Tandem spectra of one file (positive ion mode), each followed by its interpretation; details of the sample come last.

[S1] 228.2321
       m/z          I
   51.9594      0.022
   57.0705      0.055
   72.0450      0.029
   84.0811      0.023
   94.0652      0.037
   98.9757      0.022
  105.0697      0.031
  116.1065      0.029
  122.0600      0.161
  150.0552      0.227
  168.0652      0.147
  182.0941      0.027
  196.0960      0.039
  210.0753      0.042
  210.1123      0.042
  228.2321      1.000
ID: Ion formula probably C14H30NO+. This spectrum alone may not be enough to confirm it. RT = 1.0 min

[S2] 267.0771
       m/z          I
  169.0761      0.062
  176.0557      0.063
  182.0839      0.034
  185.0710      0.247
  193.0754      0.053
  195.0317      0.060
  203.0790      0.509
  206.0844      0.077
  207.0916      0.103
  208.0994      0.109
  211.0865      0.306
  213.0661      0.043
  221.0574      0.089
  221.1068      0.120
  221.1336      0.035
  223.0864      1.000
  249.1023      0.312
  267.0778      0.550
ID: The ion is C10H16N2NaO3S+. This ion alone may not settle the call. RT = 1.0 min

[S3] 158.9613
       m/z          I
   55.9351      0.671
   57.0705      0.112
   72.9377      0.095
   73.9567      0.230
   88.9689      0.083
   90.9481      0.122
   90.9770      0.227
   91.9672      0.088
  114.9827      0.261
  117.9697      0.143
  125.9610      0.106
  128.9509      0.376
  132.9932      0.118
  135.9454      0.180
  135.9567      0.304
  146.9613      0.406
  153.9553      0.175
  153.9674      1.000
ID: Reads as inorganic or metal-containing ion. Estimated probability 0.65. RT = 0.9 min

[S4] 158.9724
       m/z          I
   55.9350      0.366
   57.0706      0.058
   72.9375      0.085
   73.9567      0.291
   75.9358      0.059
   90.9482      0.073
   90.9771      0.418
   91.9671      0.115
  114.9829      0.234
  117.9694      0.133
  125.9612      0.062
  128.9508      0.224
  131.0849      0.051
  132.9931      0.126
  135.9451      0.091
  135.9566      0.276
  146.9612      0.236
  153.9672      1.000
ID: Reads as inorganic or metal-containing ion. Estimated probability 0.80. RT = 0.9 min

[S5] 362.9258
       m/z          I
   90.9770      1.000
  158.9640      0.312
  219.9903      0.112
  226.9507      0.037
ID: Likely salt cluster ion: C5H5O10Na6+. Estimated probability 0.94. RT = 0.9 min

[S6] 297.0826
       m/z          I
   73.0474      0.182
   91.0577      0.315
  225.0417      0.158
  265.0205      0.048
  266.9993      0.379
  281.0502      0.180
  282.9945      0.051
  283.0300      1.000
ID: Likely iron adduct ion: FeC10H25O4S+. Estimated probability 0.68. RT = 0.3 min

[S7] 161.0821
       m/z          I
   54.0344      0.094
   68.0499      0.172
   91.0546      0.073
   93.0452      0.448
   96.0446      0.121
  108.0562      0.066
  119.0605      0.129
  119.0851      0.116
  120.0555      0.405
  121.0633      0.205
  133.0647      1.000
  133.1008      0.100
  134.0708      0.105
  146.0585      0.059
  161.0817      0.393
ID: The ion is C8H9N4+. Estimated probability 1.00. RT = 0.1 min.
Annotated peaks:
- 161.0817 C8H9N4+ (precursor)
- 121.0633 C6H7N3+•
- 120.0555 C6H6N3+ (loss of C2H3N)
- 119.0605 C7H7N2+ (loss of CH2N2)
- 108.0562 C5H6N3+ (loss of C3H3N)
- 93.0452 C5H5N2+ (loss of C3H4N2)
- 68.0499 C4H6N+ (loss of C4H3N3)
- 54.0344 C3H4N+ (loss of C5H5N3)

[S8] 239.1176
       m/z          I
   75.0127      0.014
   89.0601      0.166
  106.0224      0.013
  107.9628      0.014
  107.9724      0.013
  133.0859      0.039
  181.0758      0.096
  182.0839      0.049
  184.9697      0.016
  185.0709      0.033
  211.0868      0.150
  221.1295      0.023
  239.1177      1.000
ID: Precursor loses C2H4 to 211.0868. By mass alone: 133.0859 C6H13O3+, 89.0601 C4H9O2+. Commonly read as 133.0859 (polyethylene glycol unit), 89.0601 (polyethylene glycol unit), though other structures fit. No formula scored well. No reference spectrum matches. RT = 1.0 min

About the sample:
Source: Bacillus subtilis
Acquired on: Q Exactive HF
Method: native metabolomics, Q Exactive HF
Treatment: monoculture
Study: 20220712- Native metabolomics
Repository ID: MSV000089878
